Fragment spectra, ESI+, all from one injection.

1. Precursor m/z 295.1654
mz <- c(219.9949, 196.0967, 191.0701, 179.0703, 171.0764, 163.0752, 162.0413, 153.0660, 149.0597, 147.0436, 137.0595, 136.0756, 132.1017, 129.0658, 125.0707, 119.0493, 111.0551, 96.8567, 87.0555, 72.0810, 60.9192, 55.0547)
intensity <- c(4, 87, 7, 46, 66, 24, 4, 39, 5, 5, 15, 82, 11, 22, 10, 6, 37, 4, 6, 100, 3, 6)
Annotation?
Tentatively COC(=O)C(Cc1ccc(O)cc1)NC(=O)C(N)C(C)C or a related isomer (C15H22N2O4, [M+H]+). RT = 2.4 min.
Fragment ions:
196.0967 C10H14NO3+
191.0701 C11H11O3+
179.0703 C10H11O3+
171.0764 C7H11N2O3+
163.0752 C10H11O2+
153.0660 C7H9N2O2+
149.0597 C9H9O2+
147.0436 C9H7O2+
137.0595 C8H9O2+
136.0756 C8H10NO+
132.1017 C6H14NO2+
129.0658 C5H9N2O2+
125.0707 C6H9N2O+
119.0493 C8H7O+
111.0551 C5H7N2O+
87.0555 C3H7N2O+
72.0810 C4H10N+
55.0547 C4H7+
Structure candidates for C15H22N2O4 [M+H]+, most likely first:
COC(=O)C(Cc1ccc(O)cc1)NC(=O)C(N)C(C)C: 0.35
not listed: 0.65

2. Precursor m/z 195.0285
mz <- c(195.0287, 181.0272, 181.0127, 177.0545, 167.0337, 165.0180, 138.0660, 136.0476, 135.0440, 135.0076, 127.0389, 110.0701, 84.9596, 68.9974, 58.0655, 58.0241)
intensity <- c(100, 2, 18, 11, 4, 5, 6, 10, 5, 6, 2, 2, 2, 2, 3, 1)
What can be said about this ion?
Precursor loses CO to 167.0337, CH2O to 165.0180, C2H4O2 to 135.0076. RT = 1.8 min

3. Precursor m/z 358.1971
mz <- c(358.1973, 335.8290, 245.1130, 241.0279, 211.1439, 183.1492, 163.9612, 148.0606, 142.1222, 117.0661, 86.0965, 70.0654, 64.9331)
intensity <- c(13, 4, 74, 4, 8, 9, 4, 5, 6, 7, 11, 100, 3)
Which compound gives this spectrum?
Tentatively Ile-Pro-Glu, CCC(C)C(N)C(=O)N1CCCC1C(=O)NC(CCC(=O)O)C(=O)O or a related isomer (C16H27N3O6, [M+H]+). RT = 2.2 min.
Fragment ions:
358.1973 precursor
245.1130 C10H17N2O5+
211.1439 C11H19N2O2+
183.1492 C10H19N2O+
148.0606 C5H10NO4+
142.1222 C8H16NO+
117.0661 C4H9N2O2+
86.0965 C5H12N+
70.0654 C4H8N+
Structure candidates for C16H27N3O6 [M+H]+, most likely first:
Ile-Pro-Glu, CCC(C)C(N)C(=O)N1CCCC1C(=O)NC(CCC(=O)O)C(=O)O: 0.06
Leu-Pro-Glu, CC(C)CC(N)C(=O)N1CCCC1C(=O)NC(CCC(=O)O)C(=O)O: 0.06
not listed: 0.88

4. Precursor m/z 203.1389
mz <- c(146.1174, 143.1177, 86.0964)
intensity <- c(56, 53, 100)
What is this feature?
Tentatively methyl (2S)-2-[(2-aminoacetyl)amino]-4-methylpentanoate, COC(=O)C(CC(C)C)NC(=O)CN or a related isomer (C9H18N2O3, [M+H]+). RT = 1.8 min.
Fragment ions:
146.1174 C7H16NO2+
143.1177 C7H15N2O+
86.0964 C5H12N+
Structure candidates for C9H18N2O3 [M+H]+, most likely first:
methyl (2S)-2-[(2-aminoacetyl)amino]-4-methylpentanoate, COC(=O)C(CC(C)C)NC(=O)CN: 0.66
methyl (2S,3S)-2-[(2-aminoacetyl)amino]-3-methylpentanoate, CCC(C)C(NC(=O)CN)C(=O)OC: 0.03
not listed: 0.31

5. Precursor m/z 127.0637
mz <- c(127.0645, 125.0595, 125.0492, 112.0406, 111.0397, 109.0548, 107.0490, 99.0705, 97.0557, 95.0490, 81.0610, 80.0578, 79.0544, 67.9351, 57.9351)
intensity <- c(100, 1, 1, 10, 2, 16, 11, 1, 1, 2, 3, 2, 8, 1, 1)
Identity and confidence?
By mass alone: 95.0490 C6H7O+, 79.0544 C6H7+. RT = 1.6 min

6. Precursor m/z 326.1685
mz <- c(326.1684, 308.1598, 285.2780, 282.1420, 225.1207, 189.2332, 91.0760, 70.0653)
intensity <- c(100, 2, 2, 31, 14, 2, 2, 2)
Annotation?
C13H25N3NaO5+; most likely C13H25N3O5 as [M+Na]+. No structure assigned. RT = 2.3 min.
Fragment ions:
326.1684 precursor
282.1420 C11H21N3NaO4+
225.1207 C9H18N2NaO3+
91.0760 C4H11O2+
70.0653 C4H8N+

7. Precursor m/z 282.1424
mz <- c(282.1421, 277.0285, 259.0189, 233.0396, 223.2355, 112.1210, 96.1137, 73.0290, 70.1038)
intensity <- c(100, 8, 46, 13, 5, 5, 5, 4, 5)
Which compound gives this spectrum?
Ion formula probably C11H21N3NaO4+. This ion alone may not settle the call. RT = 2.1 min

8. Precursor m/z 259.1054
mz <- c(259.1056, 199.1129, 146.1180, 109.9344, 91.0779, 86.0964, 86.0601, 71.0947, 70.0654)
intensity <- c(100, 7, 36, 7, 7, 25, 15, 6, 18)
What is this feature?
The ion is C12H16N2NaO3+. This ion alone may not settle the call. RT = 2.4 min

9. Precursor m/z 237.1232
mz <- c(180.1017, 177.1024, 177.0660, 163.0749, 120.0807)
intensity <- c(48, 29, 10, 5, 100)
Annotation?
[M+H]+ of C12H16N2O3; probably methyl (2S)-2-[(2-aminoacetyl)amino]-3-phenylpropanoate, COC(=O)C(Cc1ccccc1)NC(=O)CN or a near isomer. RT = 2.4 min.
Fragment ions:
180.1017 C10H14NO2+
177.1024 C10H13N2O+
177.0660 C9H9N2O2+
163.0749 C10H11O2+
120.0807 C8H10N+
Structure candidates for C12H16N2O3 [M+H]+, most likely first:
methyl (2S)-2-[(2-aminoacetyl)amino]-3-phenylpropanoate, COC(=O)C(Cc1ccccc1)NC(=O)CN: 0.75
not listed: 0.25

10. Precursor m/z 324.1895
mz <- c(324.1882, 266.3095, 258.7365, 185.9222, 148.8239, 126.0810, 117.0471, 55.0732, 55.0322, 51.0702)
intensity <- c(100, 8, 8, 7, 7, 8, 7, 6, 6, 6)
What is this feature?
The ion is C14H27N3NaO4+. A better scan would help confirm this. RT = 2.5 min

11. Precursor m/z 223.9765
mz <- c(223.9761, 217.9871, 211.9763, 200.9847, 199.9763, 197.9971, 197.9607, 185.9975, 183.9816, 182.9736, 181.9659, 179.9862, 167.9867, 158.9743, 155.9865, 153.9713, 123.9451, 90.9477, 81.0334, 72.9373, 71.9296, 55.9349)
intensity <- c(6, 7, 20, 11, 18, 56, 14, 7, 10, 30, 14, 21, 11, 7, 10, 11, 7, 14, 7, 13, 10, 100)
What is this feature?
Reads as inorganic or metal-containing ion. RT = 1.6 min

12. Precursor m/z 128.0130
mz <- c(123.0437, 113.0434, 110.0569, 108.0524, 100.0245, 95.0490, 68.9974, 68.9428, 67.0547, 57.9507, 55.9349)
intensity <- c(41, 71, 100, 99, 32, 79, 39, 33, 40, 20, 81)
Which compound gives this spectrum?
Unknown. RT = 1.7 min

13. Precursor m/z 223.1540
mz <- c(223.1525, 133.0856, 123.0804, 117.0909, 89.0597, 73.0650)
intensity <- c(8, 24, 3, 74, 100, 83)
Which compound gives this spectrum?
Likely 3,6,9,12-Tetraoxatetradecan-1-ol, CCOCCOCCOCCOCCO (C10H22O5, [M+H]+). Likely class: Organooxygen compounds. RT = 2.2 min.
Fragment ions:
223.1525 precursor
117.0909 C6H13O2+ (*CCOCCOCC)
89.0597 C4H9O2+
73.0650 C4H9O+ (*CCOCC)
Structure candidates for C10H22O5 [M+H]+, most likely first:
3,6,9,12-Tetraoxatetradecan-1-ol, CCOCCOCCOCCOCCO: 0.80
not listed: 0.20

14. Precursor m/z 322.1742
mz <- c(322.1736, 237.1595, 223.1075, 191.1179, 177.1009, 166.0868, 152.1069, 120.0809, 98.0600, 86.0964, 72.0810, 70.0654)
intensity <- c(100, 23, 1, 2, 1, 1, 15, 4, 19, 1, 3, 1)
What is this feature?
C14H25N3NaO4+; most likely C14H25N3O4 as [M+Na]+. No structure assigned. This ion alone may not settle the call. RT = 2.5 min.
Fragment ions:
322.1736 precursor
237.1595 C13H21N2O2+
191.1179 C11H15N2O+
166.0868 C9H12NO2+
152.1069 C9H14NO+
120.0809 C8H10N+
98.0600 C5H8NO+
86.0964 C5H12N+
72.0810 C4H10N+
70.0654 C4H8N+

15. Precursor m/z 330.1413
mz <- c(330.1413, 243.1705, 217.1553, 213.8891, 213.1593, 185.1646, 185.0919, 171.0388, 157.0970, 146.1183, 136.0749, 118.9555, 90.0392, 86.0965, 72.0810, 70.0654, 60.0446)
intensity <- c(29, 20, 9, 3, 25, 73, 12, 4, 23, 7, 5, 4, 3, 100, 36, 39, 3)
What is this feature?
By mass alone: 157.0970 C7H13N2O2+, 86.0965 C5H12N+, 72.0810 C4H10N+, 70.0654 C4H8N+. Often a marker: 86.0965 (leucine or isoleucine immonium), 70.0654 (proline immonium); isomers are possible. RT = 2.5 min

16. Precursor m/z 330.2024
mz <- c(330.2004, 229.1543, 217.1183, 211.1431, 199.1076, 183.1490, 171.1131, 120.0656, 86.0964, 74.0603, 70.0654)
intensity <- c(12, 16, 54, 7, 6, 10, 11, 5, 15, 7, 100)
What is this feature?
Tentatively Ile-Pro-Thr, CCC(C)C(N)C(=O)N1CCCC1C(=O)NC(C(=O)O)C(C)O or a related isomer (C15H27N3O5, [M+H]+). RT = 1.8 min.
Fragment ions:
330.2004 precursor
229.1543 C11H21N2O3+
217.1183 C9H17N2O4+
211.1431 C11H19N2O2+
199.1076 C9H15N2O3+
183.1490 C10H19N2O+
171.1131 C8H15N2O2+
120.0656 C4H10NO3+
86.0964 C5H12N+
74.0603 C3H8NO+
70.0654 C4H8N+
Structure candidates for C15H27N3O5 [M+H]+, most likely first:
Ile-Pro-Thr, CCC(C)C(N)C(=O)N1CCCC1C(=O)NC(C(=O)O)C(C)O: 0.60
Leu-Pro-Thr, CC(C)CC(N)C(=O)N1CCCC1C(=O)NC(C(=O)O)C(C)O: 0.12
not listed: 0.28

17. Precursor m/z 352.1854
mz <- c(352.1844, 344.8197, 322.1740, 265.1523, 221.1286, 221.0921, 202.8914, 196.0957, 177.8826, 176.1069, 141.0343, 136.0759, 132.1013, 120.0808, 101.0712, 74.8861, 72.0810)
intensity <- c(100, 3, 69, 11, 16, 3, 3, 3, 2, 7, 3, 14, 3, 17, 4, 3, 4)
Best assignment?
Ion formula probably C17H26N3O5+. A better scan would help confirm this. RT = 2.5 min

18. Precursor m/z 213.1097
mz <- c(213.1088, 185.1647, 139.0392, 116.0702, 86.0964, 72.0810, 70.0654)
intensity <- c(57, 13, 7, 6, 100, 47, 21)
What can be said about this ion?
By mass alone: 139.0392 C7H7O3+, 72.0810 C4H10N+, 70.0654 C4H8N+. Often a marker: 70.0654 (proline immonium); isomers are possible. RT = 2.1 min

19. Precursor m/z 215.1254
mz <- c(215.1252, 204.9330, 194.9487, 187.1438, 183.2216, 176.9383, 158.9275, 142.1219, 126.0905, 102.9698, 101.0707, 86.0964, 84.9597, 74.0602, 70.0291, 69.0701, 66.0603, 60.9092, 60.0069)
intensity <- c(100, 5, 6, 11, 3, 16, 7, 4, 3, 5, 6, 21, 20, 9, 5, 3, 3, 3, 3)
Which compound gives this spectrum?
Reads as inorganic or metal-containing ion. A better scan would help confirm this. RT = 1.9 min

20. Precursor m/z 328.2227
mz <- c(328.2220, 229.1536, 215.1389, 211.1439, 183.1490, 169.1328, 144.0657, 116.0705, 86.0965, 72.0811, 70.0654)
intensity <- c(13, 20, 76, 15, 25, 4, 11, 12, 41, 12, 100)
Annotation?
Tentatively CCC(C)C(NC(=O)C1CCCN1C(=O)C(N)C(C)C)C(=O)O or a related isomer (C16H29N3O4, [M+H]+). RT = 2.2 min.
Fragment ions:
328.2220 precursor
229.1536 C11H21N2O3+
215.1389 C10H19N2O3+
211.1439 C11H19N2O2+
183.1490 C10H19N2O+
169.1328 C9H17N2O+
144.0657 C6H10NO3+
116.0705 C5H10NO2+
86.0965 C5H12N+
72.0811 C4H10N+
70.0654 C4H8N+
Structure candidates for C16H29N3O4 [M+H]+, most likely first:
Ile-Pro-Val, CCC(C)C(N)C(=O)N1CCCC1C(=O)NC(C(=O)O)C(C)C: 0.28
Leu-Pro-Val, CC(C)CC(N)C(=O)N1CCCC1C(=O)NC(C(=O)O)C(C)C: 0.10
CCC(C)C(NC(=O)C1CCCN1C(=O)C(N)C(C)C)C(=O)O: 0.03
not listed: 0.59

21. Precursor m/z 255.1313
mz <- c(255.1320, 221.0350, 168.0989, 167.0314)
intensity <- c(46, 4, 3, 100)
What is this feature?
C10H20N2NaO4+; most likely C10H20N2O4 as [M+Na]+. No structure assigned. RT = 1.6 min.
Fragment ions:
255.1320 precursor
167.0314 C6H8NaO4+

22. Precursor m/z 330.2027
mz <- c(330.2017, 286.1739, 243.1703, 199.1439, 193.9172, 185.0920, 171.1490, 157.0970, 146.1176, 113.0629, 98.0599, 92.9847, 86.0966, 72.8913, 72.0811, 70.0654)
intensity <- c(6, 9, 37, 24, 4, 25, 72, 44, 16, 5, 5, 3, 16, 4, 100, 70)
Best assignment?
Ranked ion formulas (unconfirmed): C15H28N3O5+ (83% of fragment height). By mass alone: 171.1490 C9H19N2O+, 157.0970 C7H13N2O2+, 146.1176 C7H16NO2+, 86.0966 C5H12N+, 72.0811 C4H10N+, 70.0654 C4H8N+. Often a marker: 86.0966 (leucine or isoleucine immonium), 70.0654 (proline immonium); isomers are possible. RT = 2.5 min

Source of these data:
Source given for the study: environmental samples
Mass spectrometer: Q Exactive
Study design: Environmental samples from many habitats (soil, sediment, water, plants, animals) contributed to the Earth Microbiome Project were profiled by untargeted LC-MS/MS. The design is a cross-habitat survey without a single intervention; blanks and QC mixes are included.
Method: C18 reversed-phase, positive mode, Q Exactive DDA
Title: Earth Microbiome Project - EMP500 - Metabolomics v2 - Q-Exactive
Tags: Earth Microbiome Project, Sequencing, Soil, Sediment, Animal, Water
